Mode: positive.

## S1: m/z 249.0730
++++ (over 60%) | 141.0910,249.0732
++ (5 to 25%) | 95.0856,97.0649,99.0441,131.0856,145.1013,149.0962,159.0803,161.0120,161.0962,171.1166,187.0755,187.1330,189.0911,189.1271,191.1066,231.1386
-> C11H14NaO5+; most likely C11H14O5 as [M+Na]+. No structure assigned. A better scan would help confirm this. Observed at 2.0 min.
Assigned peaks: 95.0856 C7H11+ | 97.0649 C6H9O+ | 99.0441 C5H7O2+ | 131.0856 C10H11+ | 141.0910 C8H13O2+ | 249.0732 precursor

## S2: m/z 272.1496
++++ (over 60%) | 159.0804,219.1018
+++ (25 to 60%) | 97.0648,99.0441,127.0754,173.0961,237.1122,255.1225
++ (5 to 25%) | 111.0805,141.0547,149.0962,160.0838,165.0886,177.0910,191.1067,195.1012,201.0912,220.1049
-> C13H22NO5+; most likely C13H18O5 as [M+NH4]+. No structure assigned. Observed at 2.1 min.
Assigned peaks: 97.0648 C6H9O+ | 99.0441 C5H7O2+ | 111.0805 C7H11O+ | 127.0754 C7H11O2+ | 141.0547 C7H9O3+ | 149.0962 C10H13O+ | 159.0804 C11H11O+ | 173.0961 C12H13O+ | 177.0910 C11H13O2+ | 191.1067 C12H15O2+ | 195.1012 C11H15O3+ | 201.0912 C13H13O2+ | 219.1018 C13H15O3+ | 237.1122 C13H17O4+ | 255.1225 C13H19O5+

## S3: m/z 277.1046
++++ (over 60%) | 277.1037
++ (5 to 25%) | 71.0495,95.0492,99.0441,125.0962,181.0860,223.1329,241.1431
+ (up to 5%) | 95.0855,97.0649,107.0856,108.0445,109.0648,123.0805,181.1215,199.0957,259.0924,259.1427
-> C13H18NaO5+; most likely C13H18O5 as [M+Na]+. No structure assigned. A better scan would help confirm this. Observed at 2.1 min.
Assigned peaks: 71.0495 C4H7O+ | 95.0492 C6H7O+ | 95.0855 C7H11+ | 97.0649 C6H9O+ | 99.0441 C5H7O2+ | 107.0856 C8H11+ | 109.0648 C7H9O+ | 123.0805 C8H11O+ | 125.0962 C8H13O+ | 181.0860 C10H13O3+ | 181.1215 C11H17O2+ | 259.0924 C13H16NaO4+ | 277.1037 precursor

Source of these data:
Sample origin: Homo sapiens
Mass spectrometer: Q Exactive
Extract: ethanol-water (9:1)
Time: day 6
Material: oral cavity swab
Method: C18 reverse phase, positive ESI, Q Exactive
Keywords: SEED, untargeted metabolomics, fecal
